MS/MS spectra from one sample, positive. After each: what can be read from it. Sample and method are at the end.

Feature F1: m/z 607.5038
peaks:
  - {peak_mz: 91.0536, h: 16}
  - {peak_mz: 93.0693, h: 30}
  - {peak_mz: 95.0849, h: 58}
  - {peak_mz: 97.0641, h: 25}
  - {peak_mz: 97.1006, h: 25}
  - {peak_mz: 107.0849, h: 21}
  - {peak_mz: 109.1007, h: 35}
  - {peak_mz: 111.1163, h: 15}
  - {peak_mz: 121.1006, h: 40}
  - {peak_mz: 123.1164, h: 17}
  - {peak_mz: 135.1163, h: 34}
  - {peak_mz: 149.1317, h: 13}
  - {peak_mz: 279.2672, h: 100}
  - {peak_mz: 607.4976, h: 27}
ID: Best ion formula, uncertain: C41H67O3+. It comes off at 54.8 min.
Annotated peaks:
  91.0536: C7H7+
  93.0693: C7H9+
  95.0849: C7H11+
  97.0641: C6H9O+
  97.1006: C7H13+
  107.0849: C8H11+
  109.1007: C8H13+
  111.1163: C8H15+
  121.1006: C9H13+
  123.1164: C9H15+
  135.1163: C10H15+
  149.1317: C11H17+
  279.2672: C19H35O+

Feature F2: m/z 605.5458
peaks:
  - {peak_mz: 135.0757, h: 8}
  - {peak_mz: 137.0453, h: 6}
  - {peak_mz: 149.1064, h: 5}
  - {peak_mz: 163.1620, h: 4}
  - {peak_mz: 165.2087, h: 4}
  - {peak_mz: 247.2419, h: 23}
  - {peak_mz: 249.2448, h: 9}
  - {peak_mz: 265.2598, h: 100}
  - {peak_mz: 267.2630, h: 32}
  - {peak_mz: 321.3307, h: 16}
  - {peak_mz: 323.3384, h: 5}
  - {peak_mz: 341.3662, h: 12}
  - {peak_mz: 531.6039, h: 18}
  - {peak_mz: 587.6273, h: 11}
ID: Composition C39H73O4+; not identified further. A better scan would help confirm this. It comes off at 55.0 min.

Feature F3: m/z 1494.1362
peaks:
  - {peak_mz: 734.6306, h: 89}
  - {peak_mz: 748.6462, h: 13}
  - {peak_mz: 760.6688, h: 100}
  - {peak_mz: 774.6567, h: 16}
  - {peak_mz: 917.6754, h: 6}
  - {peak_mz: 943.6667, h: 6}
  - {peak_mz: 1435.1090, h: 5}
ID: Best ion formula, uncertain: C80H164N2NaO16P2+. This ion alone may not settle the call. Some main peaks are unassigned, so the spectrum may be mixed. It comes off at 55.2 min.

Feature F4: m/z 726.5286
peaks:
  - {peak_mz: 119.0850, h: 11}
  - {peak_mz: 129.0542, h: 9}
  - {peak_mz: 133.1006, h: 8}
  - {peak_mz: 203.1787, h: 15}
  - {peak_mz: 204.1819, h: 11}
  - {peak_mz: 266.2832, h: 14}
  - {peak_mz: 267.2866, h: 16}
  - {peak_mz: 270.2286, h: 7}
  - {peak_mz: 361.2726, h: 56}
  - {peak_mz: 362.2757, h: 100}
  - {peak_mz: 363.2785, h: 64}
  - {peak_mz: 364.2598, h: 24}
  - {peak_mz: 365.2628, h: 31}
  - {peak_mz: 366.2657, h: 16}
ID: Best ion formula, uncertain: C41H75NO7P+. What was isolated is the M+2 isotope of that ion. It comes off at 55.4 min.

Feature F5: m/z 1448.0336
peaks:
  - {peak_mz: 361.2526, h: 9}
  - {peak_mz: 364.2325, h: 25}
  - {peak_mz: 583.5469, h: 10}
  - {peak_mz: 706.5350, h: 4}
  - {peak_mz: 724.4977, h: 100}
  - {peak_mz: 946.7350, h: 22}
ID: Best ion formula, uncertain: C82H149N2O14P2+. This ion alone may not settle the call. Some main peaks are unassigned, so the spectrum may be mixed. It comes off at 55.4 min.

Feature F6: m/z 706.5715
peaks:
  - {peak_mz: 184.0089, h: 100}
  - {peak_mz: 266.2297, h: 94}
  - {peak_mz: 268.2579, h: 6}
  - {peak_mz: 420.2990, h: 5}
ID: Best ion formula, uncertain: C39H81NO7P+. A better scan would help confirm this. It comes off at 55.5 min.

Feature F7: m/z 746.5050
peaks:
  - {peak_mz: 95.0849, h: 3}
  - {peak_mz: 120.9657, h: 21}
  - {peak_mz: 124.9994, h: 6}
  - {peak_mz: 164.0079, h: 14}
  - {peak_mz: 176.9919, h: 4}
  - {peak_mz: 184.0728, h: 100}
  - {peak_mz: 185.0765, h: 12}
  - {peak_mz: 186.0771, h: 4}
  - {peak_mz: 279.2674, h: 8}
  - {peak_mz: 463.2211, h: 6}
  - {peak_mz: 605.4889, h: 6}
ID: Best ion formula, uncertain: C41H74NNaO7P+. Likely class: Glycerophospholipids. It comes off at 55.5 min.
Annotated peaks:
  164.0079: C2H8NNaO4P+
  279.2674: C19H35O+
  463.2211: C23H37NaO6P+

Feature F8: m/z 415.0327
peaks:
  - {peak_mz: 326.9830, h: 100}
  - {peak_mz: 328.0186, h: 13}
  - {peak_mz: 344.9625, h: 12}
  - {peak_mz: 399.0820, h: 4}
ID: Reads as inorganic or metal-containing ion. A better scan would help confirm this. It comes off at 55.7 min.

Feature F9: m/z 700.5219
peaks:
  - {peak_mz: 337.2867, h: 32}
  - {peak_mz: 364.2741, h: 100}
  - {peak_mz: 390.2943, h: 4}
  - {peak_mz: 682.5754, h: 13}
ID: Composition C39H75NO7P+; not identified further. Likely class: Glycerophospholipids. A better scan would help confirm this. It comes off at 55.7 min.

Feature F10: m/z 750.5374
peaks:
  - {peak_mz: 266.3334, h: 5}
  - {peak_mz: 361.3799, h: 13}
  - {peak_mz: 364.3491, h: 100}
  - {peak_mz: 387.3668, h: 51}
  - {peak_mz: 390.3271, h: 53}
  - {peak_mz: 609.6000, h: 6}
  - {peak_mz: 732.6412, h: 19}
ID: Composition C43H77NO7P+; not identified further. A better scan would help confirm this. Some main peaks are unassigned, so the spectrum may be mixed. It comes off at 55.7 min.

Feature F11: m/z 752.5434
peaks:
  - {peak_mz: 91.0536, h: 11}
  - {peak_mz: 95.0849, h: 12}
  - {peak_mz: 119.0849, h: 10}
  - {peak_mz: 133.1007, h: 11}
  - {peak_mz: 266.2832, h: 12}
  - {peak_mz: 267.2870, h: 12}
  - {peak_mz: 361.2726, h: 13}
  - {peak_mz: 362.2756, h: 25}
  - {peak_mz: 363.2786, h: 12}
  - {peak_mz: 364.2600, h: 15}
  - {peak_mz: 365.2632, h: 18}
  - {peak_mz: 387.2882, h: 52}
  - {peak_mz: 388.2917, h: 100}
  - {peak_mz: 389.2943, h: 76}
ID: By mass alone: 133.1007 C10H13+, 119.0849 C9H11+, 95.0849 C7H11+, 91.0536 C7H7+. It comes off at 55.7 min.

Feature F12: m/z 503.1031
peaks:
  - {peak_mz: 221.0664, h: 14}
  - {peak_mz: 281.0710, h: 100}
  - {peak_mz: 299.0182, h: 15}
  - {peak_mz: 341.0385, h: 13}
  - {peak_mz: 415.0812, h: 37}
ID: Reads as nickel adduct ion (NiC15H31N3O10S+). It comes off at 55.7 min.

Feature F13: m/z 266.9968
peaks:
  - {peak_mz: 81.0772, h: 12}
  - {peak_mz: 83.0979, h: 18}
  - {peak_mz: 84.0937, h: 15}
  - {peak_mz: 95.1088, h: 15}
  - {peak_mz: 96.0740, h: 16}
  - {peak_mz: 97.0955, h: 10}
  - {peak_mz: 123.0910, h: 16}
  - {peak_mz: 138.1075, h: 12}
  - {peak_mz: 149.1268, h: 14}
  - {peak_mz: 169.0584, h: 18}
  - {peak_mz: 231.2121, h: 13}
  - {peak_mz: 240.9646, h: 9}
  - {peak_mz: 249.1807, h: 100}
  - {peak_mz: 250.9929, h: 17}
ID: Reads as inorganic or metal-containing ion. A better scan would help confirm this. It comes off at 55.8 min.

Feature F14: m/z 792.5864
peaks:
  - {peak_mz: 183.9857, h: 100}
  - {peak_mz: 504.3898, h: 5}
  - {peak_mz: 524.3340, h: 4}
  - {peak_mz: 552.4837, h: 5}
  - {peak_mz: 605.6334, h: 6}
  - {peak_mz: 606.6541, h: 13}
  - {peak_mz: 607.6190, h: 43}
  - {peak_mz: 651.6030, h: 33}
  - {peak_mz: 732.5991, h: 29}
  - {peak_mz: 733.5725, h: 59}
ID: Best ion formula, uncertain: C46H83NO7P+. A better scan would help confirm this. It comes off at 56.0 min.

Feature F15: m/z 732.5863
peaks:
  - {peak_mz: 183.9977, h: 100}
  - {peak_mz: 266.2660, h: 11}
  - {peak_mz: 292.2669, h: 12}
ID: Best ion formula, uncertain: C41H83NO7P+. A better scan would help confirm this. Some main peaks are unassigned, so the spectrum may be mixed. It comes off at 56.0 min.

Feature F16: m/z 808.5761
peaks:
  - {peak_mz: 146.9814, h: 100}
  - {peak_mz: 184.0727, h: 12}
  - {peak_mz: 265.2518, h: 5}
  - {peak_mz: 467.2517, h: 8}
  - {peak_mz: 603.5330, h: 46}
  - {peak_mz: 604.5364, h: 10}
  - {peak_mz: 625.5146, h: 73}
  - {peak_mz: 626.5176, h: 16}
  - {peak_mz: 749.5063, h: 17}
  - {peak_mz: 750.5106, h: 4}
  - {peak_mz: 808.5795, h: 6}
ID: Composition C44H84NNaO8P+; not identified further. Likely class: Glycerophospholipids. It comes off at 56.0 min.
Annotated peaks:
  146.9814: C2H5NaO4P+
  265.2518: C18H33O+
  467.2517: C23H41NaO6P+
  603.5330: C39H71O4+
  749.5063: C41H75NaO8P+
  808.5795: precursor

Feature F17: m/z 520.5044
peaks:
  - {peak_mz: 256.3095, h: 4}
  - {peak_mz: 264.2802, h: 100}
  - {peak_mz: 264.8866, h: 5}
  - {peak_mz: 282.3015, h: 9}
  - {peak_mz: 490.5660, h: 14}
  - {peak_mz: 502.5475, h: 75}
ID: Likely the lipid Cer 34:1;O2 (C34H67NO3, [M+H-H2O]+). A better scan would help confirm this. It comes off at 56.1 min.

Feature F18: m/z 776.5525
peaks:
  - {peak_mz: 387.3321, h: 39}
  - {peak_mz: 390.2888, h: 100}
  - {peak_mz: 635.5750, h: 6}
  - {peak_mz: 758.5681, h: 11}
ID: A weak lead: PE 40:5, C45H80NO8P, [M+H-H2O]+. A better scan would help confirm this. It comes off at 56.1 min.
Annotated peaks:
  635.5750: C44H75O2+

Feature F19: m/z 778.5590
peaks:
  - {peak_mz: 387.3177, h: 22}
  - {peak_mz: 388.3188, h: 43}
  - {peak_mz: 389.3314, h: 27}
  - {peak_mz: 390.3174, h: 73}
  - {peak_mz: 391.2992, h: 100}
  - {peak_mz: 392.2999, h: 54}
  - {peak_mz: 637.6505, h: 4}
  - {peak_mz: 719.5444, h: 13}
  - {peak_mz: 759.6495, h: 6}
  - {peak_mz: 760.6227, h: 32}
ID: Best ion formula, uncertain: C45H79NO7P+. What was isolated is the M+2 isotope of that ion. It comes off at 56.1 min.

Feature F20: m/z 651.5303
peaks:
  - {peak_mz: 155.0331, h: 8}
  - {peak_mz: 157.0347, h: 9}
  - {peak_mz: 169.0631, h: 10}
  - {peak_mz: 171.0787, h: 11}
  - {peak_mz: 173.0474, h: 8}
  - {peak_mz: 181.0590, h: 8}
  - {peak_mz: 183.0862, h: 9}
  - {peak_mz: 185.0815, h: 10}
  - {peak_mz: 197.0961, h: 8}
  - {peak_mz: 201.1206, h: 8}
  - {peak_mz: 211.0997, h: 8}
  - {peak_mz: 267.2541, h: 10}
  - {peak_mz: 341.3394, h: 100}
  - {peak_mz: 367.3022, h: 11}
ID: Likely formula C43H72O5 ([M+H-H2O]+, ion C43H71O4+). Likely class: Glycerolipids. A better scan would help confirm this. It comes off at 56.3 min.
Annotated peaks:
  155.0331: C7H7O4+
  197.0961: C14H13O+
  341.3394: C22H45O2+

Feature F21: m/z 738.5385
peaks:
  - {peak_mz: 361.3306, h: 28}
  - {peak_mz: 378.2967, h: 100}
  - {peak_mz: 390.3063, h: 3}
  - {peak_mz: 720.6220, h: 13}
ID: Composition C42H77NO7P+; not identified further. A better scan would help confirm this. It comes off at 56.4 min.

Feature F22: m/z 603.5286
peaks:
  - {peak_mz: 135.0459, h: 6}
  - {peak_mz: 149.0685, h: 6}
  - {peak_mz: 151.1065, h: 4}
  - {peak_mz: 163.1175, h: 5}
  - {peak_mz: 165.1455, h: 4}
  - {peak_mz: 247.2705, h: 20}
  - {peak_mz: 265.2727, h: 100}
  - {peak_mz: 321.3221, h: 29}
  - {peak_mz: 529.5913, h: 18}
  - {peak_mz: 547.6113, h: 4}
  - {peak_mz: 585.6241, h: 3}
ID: Composition C39H71O4+; not identified further. A better scan would help confirm this. Some main peaks are unassigned, so the spectrum may be mixed. It comes off at 56.4 min.

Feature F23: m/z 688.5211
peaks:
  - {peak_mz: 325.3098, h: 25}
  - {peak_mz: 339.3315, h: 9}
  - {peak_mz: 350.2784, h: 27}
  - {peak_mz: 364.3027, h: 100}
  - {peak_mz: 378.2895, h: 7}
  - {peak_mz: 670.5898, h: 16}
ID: Composition C38H75NO7P+; not identified further. A better scan would help confirm this. It comes off at 56.5 min.

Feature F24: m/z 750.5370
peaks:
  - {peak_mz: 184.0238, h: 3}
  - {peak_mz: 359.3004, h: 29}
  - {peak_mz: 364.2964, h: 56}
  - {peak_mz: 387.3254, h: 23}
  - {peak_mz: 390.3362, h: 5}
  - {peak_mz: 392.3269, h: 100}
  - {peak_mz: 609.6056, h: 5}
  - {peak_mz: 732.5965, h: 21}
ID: Best ion formula, uncertain: C43H77NO7P+. It comes off at 56.7 min.
Annotated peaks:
  364.2964: C19H43NO3P+
  387.3254: C26H43O2+
  390.3362: C25H44NO2+
  392.3269: C21H47NO3P+

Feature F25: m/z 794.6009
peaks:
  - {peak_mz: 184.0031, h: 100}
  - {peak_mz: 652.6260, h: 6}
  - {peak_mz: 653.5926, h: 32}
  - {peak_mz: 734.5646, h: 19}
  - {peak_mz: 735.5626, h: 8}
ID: Likely formula C46H84NO7P ([M+H]+, ion C46H85NO7P+). Likely class: Glycerophospholipids. A better scan would help confirm this. It comes off at 56.8 min.

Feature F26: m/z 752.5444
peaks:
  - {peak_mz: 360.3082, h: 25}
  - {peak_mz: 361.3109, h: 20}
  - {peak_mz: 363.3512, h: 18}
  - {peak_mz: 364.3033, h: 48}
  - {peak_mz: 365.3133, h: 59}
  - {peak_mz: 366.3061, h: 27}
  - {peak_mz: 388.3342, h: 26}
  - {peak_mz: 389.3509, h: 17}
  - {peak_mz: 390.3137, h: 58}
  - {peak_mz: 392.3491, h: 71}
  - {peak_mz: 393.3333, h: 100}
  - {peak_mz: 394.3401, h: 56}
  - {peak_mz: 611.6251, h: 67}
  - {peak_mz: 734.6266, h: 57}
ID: Best ion formula, uncertain: C43H77NO7P+. What was isolated is the M+2 isotope of that ion. It comes off at 56.8 min.

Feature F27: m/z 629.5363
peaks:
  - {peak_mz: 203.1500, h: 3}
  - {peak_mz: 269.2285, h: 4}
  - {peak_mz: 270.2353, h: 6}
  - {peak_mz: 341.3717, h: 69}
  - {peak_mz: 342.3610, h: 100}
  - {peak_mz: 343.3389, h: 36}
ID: Best ion formula, uncertain: C41H71O4+. What was isolated is the M+2 isotope of that ion. It comes off at 56.9 min.

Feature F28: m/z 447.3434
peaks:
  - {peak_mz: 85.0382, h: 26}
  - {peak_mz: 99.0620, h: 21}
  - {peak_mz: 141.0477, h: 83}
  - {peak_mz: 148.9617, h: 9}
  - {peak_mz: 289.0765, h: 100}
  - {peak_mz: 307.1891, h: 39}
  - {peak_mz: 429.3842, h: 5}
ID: Best ion formula, uncertain: C28H47O4+. A better scan would help confirm this. Some main peaks are unassigned, so the spectrum may be mixed. It comes off at 57.0 min.

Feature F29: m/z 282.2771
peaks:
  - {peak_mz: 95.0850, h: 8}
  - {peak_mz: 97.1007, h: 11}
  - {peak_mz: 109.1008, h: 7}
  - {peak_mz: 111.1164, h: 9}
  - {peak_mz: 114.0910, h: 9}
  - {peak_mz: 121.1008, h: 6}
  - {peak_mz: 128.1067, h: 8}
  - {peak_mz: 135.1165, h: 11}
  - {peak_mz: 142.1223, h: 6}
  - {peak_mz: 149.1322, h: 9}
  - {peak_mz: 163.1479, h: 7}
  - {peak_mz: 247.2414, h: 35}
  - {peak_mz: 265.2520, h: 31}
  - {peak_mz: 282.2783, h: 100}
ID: A weak lead: FA 18:1 amide, C18H35NO, [M+H]+. It comes off at 57.0 min.
Annotated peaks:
  95.0850: C7H11+
  97.1007: C7H13+
  109.1008: C8H13+
  111.1164: C8H15+
  114.0910: C6H12NO+
  121.1008: C9H13+
  128.1067: C7H14NO+
  135.1165: C10H15+
  142.1223: C8H16NO+
  149.1322: C11H17+
  247.2414: C18H31+
  265.2520: C18H33O+
  282.2783: precursor

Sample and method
Source: Homo sapiens
Mass spectrometer: LTQ Orbitrap Velos
Sample: method: lipidomics, positive mode; material: Calu-3 2B4 cells; time: 7 hours; treatment: MERS-CoV delta4b mutant infection
Project: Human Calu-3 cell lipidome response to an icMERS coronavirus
